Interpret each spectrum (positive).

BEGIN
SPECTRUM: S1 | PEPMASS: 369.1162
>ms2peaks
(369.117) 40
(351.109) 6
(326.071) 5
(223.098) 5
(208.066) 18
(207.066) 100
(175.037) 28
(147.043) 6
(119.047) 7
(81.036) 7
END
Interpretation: Likely formula C17H20O9 ([M+H]+, ion C17H21O9+). A better scan would help confirm this. Estimated probability 0.84. It comes off at 151 s.
Peaks:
- 147.043 = C9H7O2+
- 175.037 = C10H7O3+ (C7H14O6 lost)
- 207.066 = C11H11O4+ (C6H10O5 lost)
- 369.117 = C17H21O9+ (precursor)

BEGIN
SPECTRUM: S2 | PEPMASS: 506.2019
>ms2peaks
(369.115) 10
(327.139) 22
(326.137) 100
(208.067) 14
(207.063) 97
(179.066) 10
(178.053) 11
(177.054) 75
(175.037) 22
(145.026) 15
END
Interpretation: Best ion formula, uncertain: C25H32NO10+. Estimated probability 0.82. It comes off at 144 s.
Peaks:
- 145.026 = C9H5O2+
- 175.037 = C10H7O3+
- 177.054 = C10H9O3+
- 207.063 = C11H11O4+
- 326.137 = C19H20NO4+ (C6H12O6 lost)
- 369.115 = C17H21O9+ (C8H11NO lost)

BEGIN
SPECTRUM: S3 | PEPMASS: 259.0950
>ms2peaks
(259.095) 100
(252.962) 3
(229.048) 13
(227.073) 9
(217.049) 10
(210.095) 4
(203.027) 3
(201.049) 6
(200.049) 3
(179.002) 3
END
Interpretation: Ion formula C15H15O4+; adduct and structure open. It comes off at 149 s.

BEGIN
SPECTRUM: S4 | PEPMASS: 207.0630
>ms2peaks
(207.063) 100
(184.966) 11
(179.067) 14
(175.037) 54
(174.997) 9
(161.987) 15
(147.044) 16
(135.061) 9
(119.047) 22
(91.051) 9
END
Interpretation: Ion formula C11H11O4+; adduct and structure open. It comes off at 150 s.

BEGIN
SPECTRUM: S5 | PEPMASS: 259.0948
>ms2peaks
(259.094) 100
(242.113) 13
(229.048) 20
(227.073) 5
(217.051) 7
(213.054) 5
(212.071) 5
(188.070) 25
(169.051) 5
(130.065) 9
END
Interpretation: Best ion formula, uncertain: C15H15O4+. May be an in-source fragment. It comes off at 150 s.

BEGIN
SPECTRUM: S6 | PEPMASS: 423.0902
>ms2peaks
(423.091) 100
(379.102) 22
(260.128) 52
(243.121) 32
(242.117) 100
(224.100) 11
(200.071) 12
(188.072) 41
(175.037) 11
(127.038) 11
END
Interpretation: Best ion formula, uncertain: C17H20NaO11+. A better scan would help confirm this. It comes off at 149 s.

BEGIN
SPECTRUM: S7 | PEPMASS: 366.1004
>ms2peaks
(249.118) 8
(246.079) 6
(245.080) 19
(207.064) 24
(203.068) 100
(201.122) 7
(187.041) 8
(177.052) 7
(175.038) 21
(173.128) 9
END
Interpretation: Ion formula C17H20NO6S+; adduct and structure open. Class: Coumarins and derivatives. A better scan would help confirm this. Estimated probability 0.95. It comes off at 145 s.
Peaks:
- 175.038 = C10H7O3+ (C7H13NO3S lost)
- 177.052 = C10H9O3+ (C7H11NO3S lost)
- 187.041 = C8H11O3S+ (C9H9NO3 lost)
- 203.068 = C12H11O3+ (C5H9NO3S lost)
- 207.064 = C11H11O4+ (C6H9NO2S lost)
- 245.080 = C14H13O4+ (C3H7NO2S lost)
- 246.079 = C10H16NO4S+ (C7H4O2 lost)

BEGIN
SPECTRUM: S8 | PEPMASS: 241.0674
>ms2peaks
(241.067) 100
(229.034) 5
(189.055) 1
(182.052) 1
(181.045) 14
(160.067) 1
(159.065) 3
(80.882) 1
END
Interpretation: [M+Na]+ of C9H14O6; a weak lead is triacetin, CC(=O)OCC(COC(C)=O)OC(C)=O or something close to it. A better scan would help confirm this. Estimated probability 0.55. It comes off at 145 s.
Peaks:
- 159.065 = C7H11O4+ (C2H3NaO2 lost)
- 181.045 = C7H10NaO4+ (C2H4O2 lost)
- 241.067 = C9H14NaO6+ (precursor)
Ranked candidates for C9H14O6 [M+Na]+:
- triacetin, CC(=O)OCC(COC(C)=O)OC(C)=O, p=31%
- dimethyl 3-acetyloxypentanedioate, COC(=O)CC(CC(=O)OC)OC(C)=O, p=7%
- other, p=62%

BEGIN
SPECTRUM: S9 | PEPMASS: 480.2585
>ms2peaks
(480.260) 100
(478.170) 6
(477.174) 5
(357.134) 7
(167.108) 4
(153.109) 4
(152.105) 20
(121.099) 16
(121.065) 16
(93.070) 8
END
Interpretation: Fragments with one fitting formula: 121.065 C8H9O+, 93.070 C7H9+. It comes off at 148 s.

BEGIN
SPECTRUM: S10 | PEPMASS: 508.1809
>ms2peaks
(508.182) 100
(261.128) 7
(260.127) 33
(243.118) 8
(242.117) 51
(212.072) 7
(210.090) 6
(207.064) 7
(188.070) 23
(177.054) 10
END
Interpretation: Likely formula C24H29NO11 ([M+H]+, ion C24H30NO11+). Class: Quinolines and derivatives. Estimated probability 0.87. It comes off at 148 s.
Peaks:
- 177.054 = C10H9O3+
- 188.070 = C11H10NO2+
- 207.064 = C11H11O4+
- 210.090 = C14H12NO+
- 242.117 = C15H16NO2+
- 260.127 = C15H18NO3+
- 508.182 = C24H30NO11+ (precursor)

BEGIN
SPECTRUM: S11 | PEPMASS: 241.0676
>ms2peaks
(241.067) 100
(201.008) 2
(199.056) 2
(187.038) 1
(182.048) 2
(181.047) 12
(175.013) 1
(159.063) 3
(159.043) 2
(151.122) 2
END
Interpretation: [M+Na]+ of C9H14O6; a weak lead is triacetin, CC(=O)OCC(COC(C)=O)OC(C)=O or something close to it. Estimated probability 0.63. It comes off at 144 s.
Peaks:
- 159.063 = C7H11O4+ (C2H3NaO2 lost)
- 181.047 = C7H10NaO4+ (C2H4O2 lost)
- 199.056 = C7H12NaO5+ (C2H2O lost)
- 241.067 = C9H14NaO6+ (precursor)
Ranked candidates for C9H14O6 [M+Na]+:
- triacetin, CC(=O)OCC(COC(C)=O)OC(C)=O, p=43%
- other, p=57%

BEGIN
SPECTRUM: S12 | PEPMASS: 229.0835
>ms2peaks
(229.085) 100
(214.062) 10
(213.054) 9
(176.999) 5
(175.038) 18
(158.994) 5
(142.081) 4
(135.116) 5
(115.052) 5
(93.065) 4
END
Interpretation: Best ion formula, uncertain: C14H13O3+. It comes off at 150 s.

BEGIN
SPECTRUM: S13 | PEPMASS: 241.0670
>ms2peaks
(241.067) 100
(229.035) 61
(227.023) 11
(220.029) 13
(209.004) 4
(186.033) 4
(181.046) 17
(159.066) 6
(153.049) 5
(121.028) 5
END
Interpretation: Ion formula C9H14NaO6+; adduct and structure open. It comes off at 147 s.

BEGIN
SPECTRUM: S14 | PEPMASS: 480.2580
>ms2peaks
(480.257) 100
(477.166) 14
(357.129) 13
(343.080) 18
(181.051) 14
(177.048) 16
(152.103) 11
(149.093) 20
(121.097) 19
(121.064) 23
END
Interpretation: Best ion formula, uncertain: C25H38NO8+. A better scan would help confirm this. It comes off at 149 s.

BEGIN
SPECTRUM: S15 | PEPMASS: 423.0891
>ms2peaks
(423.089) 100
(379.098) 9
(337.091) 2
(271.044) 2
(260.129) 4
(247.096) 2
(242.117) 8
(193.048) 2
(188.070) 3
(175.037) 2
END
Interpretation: Best ion formula, uncertain: C17H20NaO11+. A better scan would help confirm this. Estimated probability 0.80. It comes off at 148 s.
Peaks:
- 175.037 = C10H7O3+
- 193.048 = C10H9O4+
- 247.096 = C14H15O4+ (C3H5NaO7 lost)
- 271.044 = C11H11O8+ (C6H9NaO3 lost)
- 337.091 = C16H17O8+ (CH3NaO3 lost)
- 379.098 = C16H20NaO9+ (CO2 lost)
- 423.089 = C17H20NaO11+ (precursor)

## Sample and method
Source: Citrus sinensis
MS platform: maXis 4G
Preparation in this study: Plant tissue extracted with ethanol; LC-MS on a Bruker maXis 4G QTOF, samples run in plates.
Sample metadata: genotype: rootstock: Cleopatra Mandarin; hlb disease rating: 3.5; strain: Temple; material: Budwood
Project: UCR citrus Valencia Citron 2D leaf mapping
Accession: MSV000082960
